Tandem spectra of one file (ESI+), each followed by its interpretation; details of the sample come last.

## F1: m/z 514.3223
87.0454 125
89.0602 348 (C4H9O2+)
102.0663 104
122.0669 80
124.0807 89
125.0967 144 (C8H13O+)
133.0849 346
135.0895 94
144.0816 80
146.0957 80
155.0984 108
166.0899 127
177.1144 325 (C11H15NO+•)
188.1045 212
197.1082 78
202.0995 75
203.0785 80
207.0549 108
215.1281 1000 (C11H19O4+)
223.1289 80
232.1356 89
233.0722 78
236.1387 85
259.1519 228 (C13H23O5+)
265.1412 87 (C15H21O4+)
309.1747 89
315.1571 87
324.1854 101
347.2078 113
383.2294 127 (C20H33NO6+•)
478.1569 104
479.2916 179
497.2883 158
510.5749 82
511.2732 226
511.9308 82
Result: Ion formula C23H48NO11+; adduct and structure open. This scan alone may not settle the call. Confidence 0.93. tR 230 s.

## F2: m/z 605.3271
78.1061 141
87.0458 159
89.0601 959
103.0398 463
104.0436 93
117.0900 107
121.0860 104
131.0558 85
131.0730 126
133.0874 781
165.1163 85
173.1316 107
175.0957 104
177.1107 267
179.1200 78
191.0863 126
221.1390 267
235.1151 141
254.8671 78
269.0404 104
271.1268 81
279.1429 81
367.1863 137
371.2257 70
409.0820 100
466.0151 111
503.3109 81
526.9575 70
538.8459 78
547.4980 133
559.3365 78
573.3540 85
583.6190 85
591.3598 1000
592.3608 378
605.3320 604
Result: Fragments with one fitting formula: 173.1316 C13H17+, 121.0860 C5H13O3+, 89.0601 C4H9O2+. tR 185 s.

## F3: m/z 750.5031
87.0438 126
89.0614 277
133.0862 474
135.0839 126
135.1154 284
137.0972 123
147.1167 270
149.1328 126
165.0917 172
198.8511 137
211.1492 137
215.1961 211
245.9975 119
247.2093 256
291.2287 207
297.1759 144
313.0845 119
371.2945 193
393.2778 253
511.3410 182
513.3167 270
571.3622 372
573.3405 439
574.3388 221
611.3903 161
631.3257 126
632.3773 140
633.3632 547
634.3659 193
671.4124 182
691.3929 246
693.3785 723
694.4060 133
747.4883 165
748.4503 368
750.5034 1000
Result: Fragments with one fitting formula: 165.0917 C10H13O2+, 149.1328 C11H17+, 147.1167 C11H15+, 87.0438 C4H7O2+. tR 406 s.

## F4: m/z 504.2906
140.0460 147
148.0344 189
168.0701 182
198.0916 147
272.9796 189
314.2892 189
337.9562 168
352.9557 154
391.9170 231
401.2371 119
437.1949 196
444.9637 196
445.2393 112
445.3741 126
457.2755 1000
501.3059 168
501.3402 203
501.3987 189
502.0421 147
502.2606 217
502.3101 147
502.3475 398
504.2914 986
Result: Ion formula probably C26H43NNaO7+. This scan alone may not settle the call. tR 622 s.

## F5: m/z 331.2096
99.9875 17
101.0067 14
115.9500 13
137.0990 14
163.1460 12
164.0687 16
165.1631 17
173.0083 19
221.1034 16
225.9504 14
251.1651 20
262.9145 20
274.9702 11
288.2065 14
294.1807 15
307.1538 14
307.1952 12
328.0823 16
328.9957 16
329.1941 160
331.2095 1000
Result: Fragments with one fitting formula: 165.1631 C12H21+. Formula candidates: C17H31O6+ (34% of fragment height). tR 204 s.

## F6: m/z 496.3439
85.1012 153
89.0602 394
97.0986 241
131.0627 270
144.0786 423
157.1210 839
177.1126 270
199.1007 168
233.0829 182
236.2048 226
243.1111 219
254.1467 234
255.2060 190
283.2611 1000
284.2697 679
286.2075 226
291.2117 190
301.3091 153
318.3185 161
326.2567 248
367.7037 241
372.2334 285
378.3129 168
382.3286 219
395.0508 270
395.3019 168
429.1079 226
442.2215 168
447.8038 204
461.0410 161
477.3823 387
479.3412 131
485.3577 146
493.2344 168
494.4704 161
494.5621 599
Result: Fragments with one fitting formula: 89.0602 C4H9O2+, 85.1012 C6H13+. tR 461 s.

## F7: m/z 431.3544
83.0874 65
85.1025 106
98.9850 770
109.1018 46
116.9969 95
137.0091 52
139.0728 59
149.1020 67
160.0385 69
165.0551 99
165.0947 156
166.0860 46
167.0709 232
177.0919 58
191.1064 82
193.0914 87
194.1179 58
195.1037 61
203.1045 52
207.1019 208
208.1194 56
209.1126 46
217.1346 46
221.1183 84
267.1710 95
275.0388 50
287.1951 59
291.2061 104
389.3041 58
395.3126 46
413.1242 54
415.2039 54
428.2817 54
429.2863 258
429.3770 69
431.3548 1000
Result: Fragments with one fitting formula: 167.0709 C9H11O3+, 109.1018 C8H13+. tR 550 s.

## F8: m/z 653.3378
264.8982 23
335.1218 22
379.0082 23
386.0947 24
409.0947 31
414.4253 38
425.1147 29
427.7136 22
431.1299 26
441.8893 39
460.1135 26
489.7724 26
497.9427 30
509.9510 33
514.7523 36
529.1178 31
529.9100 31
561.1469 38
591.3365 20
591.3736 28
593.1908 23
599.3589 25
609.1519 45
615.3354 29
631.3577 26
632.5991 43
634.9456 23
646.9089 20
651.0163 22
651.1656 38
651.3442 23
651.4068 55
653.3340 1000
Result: Ion formula probably C28H54NaO15+. Another ion of the same compound would help confirm this. tR 181 s.

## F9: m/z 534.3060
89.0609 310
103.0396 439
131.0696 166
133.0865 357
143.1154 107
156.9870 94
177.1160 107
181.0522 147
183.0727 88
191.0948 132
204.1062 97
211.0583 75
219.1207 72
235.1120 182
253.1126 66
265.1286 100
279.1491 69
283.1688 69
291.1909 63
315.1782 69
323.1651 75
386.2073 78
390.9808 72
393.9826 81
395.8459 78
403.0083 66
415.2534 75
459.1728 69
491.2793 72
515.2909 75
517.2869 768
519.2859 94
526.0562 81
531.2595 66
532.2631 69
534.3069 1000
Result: Fragments with one fitting formula: 103.0396 C4H7O3+. tR 176 s.

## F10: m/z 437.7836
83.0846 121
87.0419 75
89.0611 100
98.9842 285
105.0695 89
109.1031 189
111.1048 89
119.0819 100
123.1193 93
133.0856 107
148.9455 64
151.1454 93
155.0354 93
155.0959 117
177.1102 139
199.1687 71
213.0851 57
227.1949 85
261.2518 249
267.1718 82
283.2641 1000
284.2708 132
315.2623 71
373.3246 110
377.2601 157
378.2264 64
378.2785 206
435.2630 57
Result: Fragments with one fitting formula: 105.0695 C8H9+, 83.0846 C6H11+. tR 447 s.

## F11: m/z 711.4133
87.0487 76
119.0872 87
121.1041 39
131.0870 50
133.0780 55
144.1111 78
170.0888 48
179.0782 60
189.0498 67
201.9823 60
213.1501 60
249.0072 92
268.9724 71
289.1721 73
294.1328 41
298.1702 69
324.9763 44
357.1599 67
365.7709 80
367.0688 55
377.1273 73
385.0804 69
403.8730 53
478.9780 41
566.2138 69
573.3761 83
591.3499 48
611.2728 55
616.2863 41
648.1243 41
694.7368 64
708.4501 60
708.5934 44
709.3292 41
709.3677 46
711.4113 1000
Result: Ion formula probably C32H64NaO15+. Another ion of the same compound would help confirm this. tR 270 s.

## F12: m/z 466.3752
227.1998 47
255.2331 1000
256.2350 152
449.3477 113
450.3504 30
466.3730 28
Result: Ion formula probably C24H52NO7+. This scan alone may not settle the call. tR 419 s.

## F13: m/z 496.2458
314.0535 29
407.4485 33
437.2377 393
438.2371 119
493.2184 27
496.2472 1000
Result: Formula candidates: C25H39NO7P+ (88% of fragment height). tR 169 s.

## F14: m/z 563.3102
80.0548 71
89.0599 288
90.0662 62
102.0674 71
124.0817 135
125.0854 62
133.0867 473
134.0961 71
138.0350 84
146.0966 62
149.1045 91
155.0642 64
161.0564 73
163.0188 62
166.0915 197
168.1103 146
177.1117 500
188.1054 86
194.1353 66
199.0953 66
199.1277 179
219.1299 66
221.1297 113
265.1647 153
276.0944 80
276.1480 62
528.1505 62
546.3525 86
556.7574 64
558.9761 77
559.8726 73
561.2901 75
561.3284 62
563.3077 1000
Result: Ion formula probably C27H47O12+. This scan alone may not settle the call. tR 236 s.

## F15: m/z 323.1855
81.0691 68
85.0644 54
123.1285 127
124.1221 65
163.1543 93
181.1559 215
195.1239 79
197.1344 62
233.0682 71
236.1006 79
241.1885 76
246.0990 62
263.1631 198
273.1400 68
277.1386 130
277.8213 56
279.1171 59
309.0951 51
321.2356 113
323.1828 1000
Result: Precursor loses C2H4O2 to 263.1631. Fragments with one fitting formula: 163.1543 C6H19N4O+, 81.0691 C6H9+. tR 315 s.

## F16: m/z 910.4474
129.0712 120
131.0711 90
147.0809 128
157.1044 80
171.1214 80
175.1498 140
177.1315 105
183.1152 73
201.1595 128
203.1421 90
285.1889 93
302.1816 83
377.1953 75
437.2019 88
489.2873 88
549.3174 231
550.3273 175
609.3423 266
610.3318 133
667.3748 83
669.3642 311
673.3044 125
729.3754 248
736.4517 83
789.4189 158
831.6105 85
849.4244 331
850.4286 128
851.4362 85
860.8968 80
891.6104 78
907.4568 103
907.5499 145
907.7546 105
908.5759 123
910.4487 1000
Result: Ion formula probably C44H70NaO18+. What was isolated is the M+1 isotope of that ion. Confidence 0.82. tR 392 s.

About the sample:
Species: Homo sapiens
Instrument: maXis
Study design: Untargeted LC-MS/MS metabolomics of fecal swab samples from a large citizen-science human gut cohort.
Clinical group: healthy
Extract: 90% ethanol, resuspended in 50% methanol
Material: feces
Project: AmericanGut3K dataset
Repository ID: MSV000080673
